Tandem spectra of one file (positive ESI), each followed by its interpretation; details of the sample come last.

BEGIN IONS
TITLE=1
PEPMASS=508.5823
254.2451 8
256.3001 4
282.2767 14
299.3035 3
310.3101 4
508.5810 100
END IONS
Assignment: Tentative composition C35H74N+. It comes off at 11.2 min.

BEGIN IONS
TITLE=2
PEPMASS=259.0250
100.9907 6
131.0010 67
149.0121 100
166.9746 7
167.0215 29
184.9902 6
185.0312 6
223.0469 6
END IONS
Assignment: Reads as metal adduct ion. It comes off at 4.6 min.

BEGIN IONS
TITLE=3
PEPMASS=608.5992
224.2364 11 C15H30N+
236.2365 100 C16H30N+
237.2399 17
238.2525 3
250.2488 11
254.2473 15 C16H32NO+
354.3710 3
560.5869 3
590.5886 7 C39H76NO2+
606.4343 4
END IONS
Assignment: A weak lead: Cer 39:1;O2, C39H77NO3, [M+H]+. It comes off at 10.9 min.

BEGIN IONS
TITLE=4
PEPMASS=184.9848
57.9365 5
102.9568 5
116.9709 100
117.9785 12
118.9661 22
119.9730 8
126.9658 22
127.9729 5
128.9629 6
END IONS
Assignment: Reads as inorganic or metal-containing ion. It comes off at 11.6 min.

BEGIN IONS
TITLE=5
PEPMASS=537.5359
281.2936 13 C18H37N2+
282.2794 100 C18H36NO+
283.2820 23
299.3056 23 C18H39N2O+
300.3105 4
310.3085 2
537.5375 4 precursor
END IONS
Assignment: [M+H]+ of C34H68N2O2; a weak lead is N-[2-(hexadecanoylamino)ethyl]hexadecanamide, CCCCCCCCCCCCCCCC(=O)NCCNC(=O)CCCCCCCCCCCCCCC or something close to it. Likely class: Fatty Acyls. It comes off at 12.0 min.
Chance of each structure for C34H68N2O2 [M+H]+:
N-[2-(hexadecanoylamino)ethyl]hexadecanamide, CCCCCCCCCCCCCCCC(=O)NCCNC(=O)CCCCCCCCCCCCCCC: 0.68
something else: 0.32

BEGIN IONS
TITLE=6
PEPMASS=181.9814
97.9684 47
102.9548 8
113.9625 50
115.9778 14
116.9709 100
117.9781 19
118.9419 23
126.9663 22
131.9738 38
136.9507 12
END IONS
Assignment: Reads as inorganic or metal-containing ion. It comes off at 13.3 min.

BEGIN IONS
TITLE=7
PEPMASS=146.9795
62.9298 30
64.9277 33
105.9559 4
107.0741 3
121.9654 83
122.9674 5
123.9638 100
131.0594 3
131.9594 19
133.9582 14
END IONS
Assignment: Reads as inorganic or metal-containing ion. It comes off at 13.1 min.

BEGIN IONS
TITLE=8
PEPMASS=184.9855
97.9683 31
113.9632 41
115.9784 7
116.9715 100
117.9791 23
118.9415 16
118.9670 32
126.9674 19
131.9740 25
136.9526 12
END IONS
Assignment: Reads as inorganic or metal-containing ion. It comes off at 13.3 min.

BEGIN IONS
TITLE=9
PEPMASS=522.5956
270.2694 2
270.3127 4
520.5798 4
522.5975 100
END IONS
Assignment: Composition C36H76N+; not identified further. It comes off at 10.9 min.

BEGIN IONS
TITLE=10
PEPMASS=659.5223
355.2802 6 C19H40NaO4+
383.3165 7 C23H43O4+
409.3354 7
549.4902 18 C35H65O4+
550.4915 7
571.4617 5
572.4749 5
659.5215 100 precursor
END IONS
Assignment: Tentative composition C39H72NaO6+. It comes off at 10.8 min.

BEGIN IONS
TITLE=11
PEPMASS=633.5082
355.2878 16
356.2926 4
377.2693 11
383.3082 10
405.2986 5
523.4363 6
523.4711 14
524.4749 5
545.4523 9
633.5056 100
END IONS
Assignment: Composition C37H70NaO6+; not identified further. It comes off at 10.6 min.

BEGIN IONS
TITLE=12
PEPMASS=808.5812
146.9818 77 C2H5NaO4P+
184.0726 44
207.9971 25 C3H8NNaO6P+
603.5370 32
604.5365 12
625.5160 54
626.5172 25
749.5076 59 C41H75NaO8P+
750.5120 27
808.5813 100 precursor
END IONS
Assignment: Composition C44H84NNaO8P+; not identified further. Likely class: Glycerophospholipids. It comes off at 8.9 min.

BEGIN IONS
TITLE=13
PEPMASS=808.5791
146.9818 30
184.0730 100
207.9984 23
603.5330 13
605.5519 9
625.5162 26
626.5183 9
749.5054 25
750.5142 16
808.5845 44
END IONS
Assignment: A weak lead: PC 38:6, C46H80NO8P, [M+H]+. What was isolated is the M+2 isotope of that ion. It comes off at 10.1 min.

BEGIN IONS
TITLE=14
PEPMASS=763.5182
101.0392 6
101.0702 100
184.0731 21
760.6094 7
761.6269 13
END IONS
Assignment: Small ions: 101.0702 C4H9N2O+, 101.0392 C8H5+. Formula: undetermined. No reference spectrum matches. It comes off at 11.8 min.

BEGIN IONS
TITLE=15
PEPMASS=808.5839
146.9810 76 C2H5NaO4P+
184.0731 61
207.9978 22 C3H8NNaO6P+
603.5366 20 C39H71O4+
625.5179 38
626.5194 21
749.5098 53 C41H75NaO8P+
750.5091 27
751.5150 10
808.5827 100 precursor
END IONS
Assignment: Composition C44H84NNaO8P+; not identified further. Likely class: Glycerophospholipids. A better scan would help confirm this. It comes off at 9.6 min.

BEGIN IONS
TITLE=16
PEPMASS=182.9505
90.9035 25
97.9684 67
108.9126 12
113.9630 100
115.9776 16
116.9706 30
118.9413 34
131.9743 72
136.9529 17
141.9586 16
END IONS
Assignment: Reads as inorganic or metal-containing ion. It comes off at 13.4 min.

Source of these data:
MS platform: maXis
Method: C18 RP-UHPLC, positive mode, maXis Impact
Run type: blank
Title: GFOP - Food - Plate8 normalLQ
